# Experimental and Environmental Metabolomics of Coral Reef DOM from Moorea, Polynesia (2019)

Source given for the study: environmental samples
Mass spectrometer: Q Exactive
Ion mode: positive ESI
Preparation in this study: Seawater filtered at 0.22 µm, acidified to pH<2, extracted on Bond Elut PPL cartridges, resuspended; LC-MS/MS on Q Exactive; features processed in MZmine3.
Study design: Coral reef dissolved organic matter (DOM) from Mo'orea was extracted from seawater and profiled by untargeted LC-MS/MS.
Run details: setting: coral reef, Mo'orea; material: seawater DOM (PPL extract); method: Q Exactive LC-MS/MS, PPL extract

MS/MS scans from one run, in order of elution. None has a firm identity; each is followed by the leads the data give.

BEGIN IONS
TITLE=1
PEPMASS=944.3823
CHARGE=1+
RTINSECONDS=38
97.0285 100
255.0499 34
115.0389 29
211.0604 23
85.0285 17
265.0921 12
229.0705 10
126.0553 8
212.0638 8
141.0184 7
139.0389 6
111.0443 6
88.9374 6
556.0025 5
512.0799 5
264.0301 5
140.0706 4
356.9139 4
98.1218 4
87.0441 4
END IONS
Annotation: Low-mass fragments fit 141.0184 C6H5O4+, 139.0389 C7H7O3+, 126.0553 C6H8NO2+, 115.0389 C5H7O3+, 111.0443 C6H7O2+, 97.0285 C5H5O2+, 85.0285 C4H5O2+.

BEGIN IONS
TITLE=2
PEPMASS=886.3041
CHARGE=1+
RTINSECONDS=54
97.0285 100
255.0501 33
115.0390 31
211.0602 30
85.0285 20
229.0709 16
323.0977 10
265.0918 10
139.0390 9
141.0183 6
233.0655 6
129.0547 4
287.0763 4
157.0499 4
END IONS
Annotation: Ion formula probably C32H56NO27+. Likely class: Organooxygen compounds.
Peaks:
  85.0285 = C4H5O2+
  97.0285 = C5H5O2+
  115.0390 = C5H7O3+
  129.0547 = C6H9O3+
  139.0390 = C7H7O3+
  141.0183 = C6H5O4+
  157.0499 = C7H9O4+
  211.0602 = C10H11O5+
  229.0709 = C10H13O6+
  233.0655 = C9H13O7+
  255.0501 = C11H11O7+
  265.0918 = C10H17O8+
  287.0763 = C12H15O8+
  323.0977 = C12H19O10+
Structure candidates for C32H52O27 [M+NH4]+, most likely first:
  COC1C(C(=O)O)OC(OC2C(O)OCC(OC3OCC(OC4OCC(OC5OCC(OC6OCC(O)C(O)C6O)C(O)C5O)C(O)C4O)C(O)C3O)C2O)C(O)C1O: 7%
  COC1C(C(=O)O)OC(OC2C(OC3COC(OC4COC(O)C(O)C4O)C(O)C3OC3OC(CO)C(O)C3O)OCC(OC3OCC(O)C(O)C3O)C2O)C(O)C1O: 3%
  other: 90%

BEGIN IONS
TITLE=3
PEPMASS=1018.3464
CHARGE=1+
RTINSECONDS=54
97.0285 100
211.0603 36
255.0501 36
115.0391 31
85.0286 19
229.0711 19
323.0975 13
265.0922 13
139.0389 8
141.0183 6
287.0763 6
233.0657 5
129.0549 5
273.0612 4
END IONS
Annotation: Ion formula probably C37H64NO31+. Likely class: Organooxygen compounds.
Peaks:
  85.0286 = C4H5O2+
  97.0285 = C5H5O2+
  115.0391 = C5H7O3+
  129.0549 = C6H9O3+
  139.0389 = C7H7O3+
  141.0183 = C6H5O4+
  211.0603 = C10H11O5+
  229.0711 = C10H13O6+
  233.0657 = C9H13O7+
  255.0501 = C11H11O7+
  265.0922 = C10H17O8+
  273.0612 = C11H13O8+
  287.0763 = C12H15O8+
  323.0975 = C12H19O10+

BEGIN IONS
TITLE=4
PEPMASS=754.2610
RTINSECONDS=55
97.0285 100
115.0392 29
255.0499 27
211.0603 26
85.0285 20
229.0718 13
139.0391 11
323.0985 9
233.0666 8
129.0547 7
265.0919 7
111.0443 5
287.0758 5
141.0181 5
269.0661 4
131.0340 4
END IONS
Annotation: [M+NH4]+ of C27H44O23; a weak lead is COC1C(C(=O)O)OC(OC2C(OC3COC(OC4COC(O)C(O)C4O)C(O)C3O)OCC(OC3OCC(O)C(O)C3O)C2O)C(O)C1O or something close to it. Likely class: Organooxygen compounds.
Peaks:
  85.0285 = C4H5O2+
  97.0285 = C5H5O2+
  111.0443 = C6H7O2+
  115.0392 = C5H7O3+
  129.0547 = C6H9O3+
  131.0340 = C5H7O4+
  139.0391 = C7H7O3+
  141.0181 = C6H5O4+
  211.0603 = C10H11O5+
  229.0718 = C10H13O6+
  233.0666 = C9H13O7+
  255.0499 = C11H11O7+
  265.0919 = C10H17O8+
  269.0661 = C12H13O7+
  287.0758 = C12H15O8+
Structure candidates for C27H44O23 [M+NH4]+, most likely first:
  COC1C(C(=O)O)OC(OC2C(OC3COC(OC4COC(O)C(O)C4O)C(O)C3O)OCC(OC3OCC(O)C(O)C3O)C2O)C(O)C1O: 16%
  COC1C(C(=O)O)OC(O)C(OC2OCC(OC3OCC(OC4OCC(OC5OCC(O)C(O)C5O)C(O)C4O)C(O)C3O)C(O)C2O)C1O: 3%
  COC1C(C(=O)O)OC(OC2C(OC3COC(OC4COC(OC5COC(O)C(O)C5O)C(O)C4O)C(O)C3O)OCC(O)C2O)C(O)C1O: 3%
  other: 78%

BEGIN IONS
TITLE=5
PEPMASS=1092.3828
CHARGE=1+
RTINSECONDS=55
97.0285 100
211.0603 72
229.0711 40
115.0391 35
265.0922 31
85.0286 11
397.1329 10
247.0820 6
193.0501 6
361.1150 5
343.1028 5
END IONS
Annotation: Low-mass fragments fit 115.0391 C5H7O3+, 97.0285 C5H5O2+, 85.0286 C4H5O2+.

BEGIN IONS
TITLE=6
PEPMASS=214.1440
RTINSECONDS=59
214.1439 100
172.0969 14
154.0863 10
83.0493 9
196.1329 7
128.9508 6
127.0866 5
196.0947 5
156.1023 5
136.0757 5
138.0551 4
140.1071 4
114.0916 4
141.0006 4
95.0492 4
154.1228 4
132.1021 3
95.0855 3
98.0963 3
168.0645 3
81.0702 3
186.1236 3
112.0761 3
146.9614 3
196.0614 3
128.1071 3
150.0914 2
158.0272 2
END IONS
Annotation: Likely formula C11H19NO3 ([M+H]+, ion C11H20NO3+).
Peaks:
  81.0702 = C6H9+
  83.0493 = C5H7O+
  95.0492 = C6H7O+
  95.0855 = C7H11+
  98.0963 = C6H12N+
  112.0761 = C6H10NO+
  114.0916 = C6H12NO+
  128.1071 = C7H14NO+ loss of C4H6O2
  132.1021 = C6H14NO2+ loss of C5H6O
  136.0757 = C8H10NO+ loss of C3H10O2
  140.1071 = C8H14NO+ loss of C3H6O2
  150.0914 = C9H12NO+ loss of C2H8O2
  154.0863 = C8H12NO2+ loss of C3H8O
  154.1228 = C9H16NO+ loss of C2H4O2
  156.1023 = C8H14NO2+ loss of C3H6O
  172.0969 = C8H14NO3+ loss of C3H6
  196.1329 = C11H18NO2+ loss of H2O
  214.1439 = precursor

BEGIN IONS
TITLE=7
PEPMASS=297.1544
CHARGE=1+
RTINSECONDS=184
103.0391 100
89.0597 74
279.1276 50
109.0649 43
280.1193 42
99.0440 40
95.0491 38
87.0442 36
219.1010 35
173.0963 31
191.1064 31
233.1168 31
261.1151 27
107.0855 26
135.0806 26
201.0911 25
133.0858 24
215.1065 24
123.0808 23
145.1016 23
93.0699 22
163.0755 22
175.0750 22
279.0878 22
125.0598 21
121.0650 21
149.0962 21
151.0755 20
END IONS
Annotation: Ion formula probably C12H25O8+.
Peaks:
  87.0442 = C4H7O2+
  89.0597 = C4H9O2+
  93.0699 = C7H9+
  95.0491 = C6H7O+
  99.0440 = C5H7O2+
  103.0391 = C4H7O3+
  107.0855 = C8H11+
  109.0649 = C7H9O+
  121.0650 = C8H9O+
  125.0598 = C7H9O2+
  151.0755 = C9H11O2+
  163.0755 = C10H11O2+
Structure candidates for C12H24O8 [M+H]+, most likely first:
  Caryophyllose, CC(O)C(O)C(O)CC(O)C1(O)CC(O)C(O)OC1C: 15%
  other: 85%

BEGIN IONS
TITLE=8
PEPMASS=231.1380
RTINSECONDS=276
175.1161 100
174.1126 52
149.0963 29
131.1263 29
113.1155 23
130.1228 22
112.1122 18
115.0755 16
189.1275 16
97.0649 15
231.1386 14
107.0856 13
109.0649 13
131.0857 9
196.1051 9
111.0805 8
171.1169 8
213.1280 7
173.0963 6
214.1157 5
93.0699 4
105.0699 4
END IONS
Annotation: Composition C15H19O2+; not identified further. Much of the strong signal is not assigned to this ion.

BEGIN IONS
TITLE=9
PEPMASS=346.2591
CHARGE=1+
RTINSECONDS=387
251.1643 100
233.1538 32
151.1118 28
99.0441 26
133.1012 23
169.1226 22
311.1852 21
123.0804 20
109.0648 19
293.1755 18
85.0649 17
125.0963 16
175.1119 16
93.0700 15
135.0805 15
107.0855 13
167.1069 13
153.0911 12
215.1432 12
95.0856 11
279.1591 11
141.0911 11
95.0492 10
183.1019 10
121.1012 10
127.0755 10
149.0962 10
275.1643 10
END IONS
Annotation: Likely formula C18H32O5 ([M+NH4]+, ion C18H36NO5+). A better scan would help confirm this.
Peaks:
  85.0649 = C5H9O+
  93.0700 = C7H9+
  95.0492 = C6H7O+
  95.0856 = C7H11+
  99.0441 = C5H7O2+
  107.0855 = C8H11+
  109.0648 = C7H9O+
  125.0963 = C8H13O+
  127.0755 = C7H11O2+
  141.0911 = C8H13O2+
  151.1118 = C10H15O+
  153.0911 = C9H13O2+
  167.1069 = C10H15O2+
  169.1226 = C10H17O2+
  175.1119 = C12H15O+
  183.1019 = C10H15O3+
  215.1432 = C15H19O+
  233.1538 = C15H21O2+
  251.1643 = C15H23O3+ loss of C3H13NO2

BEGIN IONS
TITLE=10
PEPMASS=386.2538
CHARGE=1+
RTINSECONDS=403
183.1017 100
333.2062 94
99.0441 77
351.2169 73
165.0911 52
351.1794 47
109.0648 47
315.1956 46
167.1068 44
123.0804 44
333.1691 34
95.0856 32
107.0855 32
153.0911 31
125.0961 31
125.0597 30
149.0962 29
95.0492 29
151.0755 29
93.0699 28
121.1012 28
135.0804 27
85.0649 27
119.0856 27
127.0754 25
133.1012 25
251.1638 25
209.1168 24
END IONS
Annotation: Ion formula probably C20H36NO6+.
Peaks:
  85.0649 = C5H9O+
  93.0699 = C7H9+
  95.0492 = C6H7O+
  95.0856 = C7H11+
  99.0441 = C5H7O2+
  107.0855 = C8H11+
  109.0648 = C7H9O+
  119.0856 = C9H11+
  125.0597 = C7H9O2+
  125.0961 = C8H13O+
  127.0754 = C7H11O2+
  151.0755 = C9H11O2+
  153.0911 = C9H13O2+
  165.0911 = C10H13O2+
  167.1068 = C10H15O2+
  183.1017 = C10H15O3+
  209.1168 = C12H17O3+
  251.1638 = C15H23O3+
  315.1956 = C20H27O3+ loss of H9NO3
  333.2062 = C20H29O4+ loss of 2 H2O + NH3
  351.2169 = C20H31O5+ loss of H2O + NH3

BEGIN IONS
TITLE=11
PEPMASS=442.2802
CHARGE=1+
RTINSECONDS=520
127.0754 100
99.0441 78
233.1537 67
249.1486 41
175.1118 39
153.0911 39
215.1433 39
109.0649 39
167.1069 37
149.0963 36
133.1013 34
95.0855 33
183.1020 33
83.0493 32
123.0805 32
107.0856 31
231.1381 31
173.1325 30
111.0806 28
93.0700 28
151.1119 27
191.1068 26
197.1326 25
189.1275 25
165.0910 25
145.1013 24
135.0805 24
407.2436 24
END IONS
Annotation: Likely formula C23H36O7 ([M+NH4]+, ion C23H40NO7+).
Peaks:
  83.0493 = C5H7O+
  93.0700 = C7H9+
  95.0855 = C7H11+
  99.0441 = C5H7O2+
  107.0856 = C8H11+
  109.0649 = C7H9O+
  111.0806 = C7H11O+
  127.0754 = C7H11O2+
  151.1119 = C10H15O+
  153.0911 = C9H13O2+
  165.0910 = C10H13O2+
  167.1069 = C10H15O2+
  173.1325 = C13H17+
  175.1118 = C12H15O+
  183.1020 = C10H15O3+
  189.1275 = C13H17O+
  191.1068 = C12H15O2+
  197.1326 = C15H17+
  215.1433 = C15H19O+
  231.1381 = C15H19O2+
  233.1537 = C15H21O2+
  249.1486 = C15H21O3+
  407.2436 = C23H35O6+ loss of H2O + NH3

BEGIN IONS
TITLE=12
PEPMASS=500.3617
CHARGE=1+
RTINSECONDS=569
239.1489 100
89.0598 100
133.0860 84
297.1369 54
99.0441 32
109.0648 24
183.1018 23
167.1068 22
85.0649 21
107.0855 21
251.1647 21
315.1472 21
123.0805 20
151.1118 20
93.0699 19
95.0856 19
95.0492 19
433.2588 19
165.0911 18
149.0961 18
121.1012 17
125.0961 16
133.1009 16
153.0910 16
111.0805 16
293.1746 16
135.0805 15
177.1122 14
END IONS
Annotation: Low-mass fragments fit 167.1068 C10H15O2+, 165.0911 C10H13O2+, 151.1118 C10H15O+, 125.0961 C8H13O+, 111.0805 C7H11O+, 109.0648 C7H9O+, 107.0855 C8H11+, 99.0441 C5H7O2+, 95.0856 C7H11+, 95.0492 C6H7O+, 93.0699 C7H9+, 89.0598 C4H9O2+, 85.0649 C5H9O+.
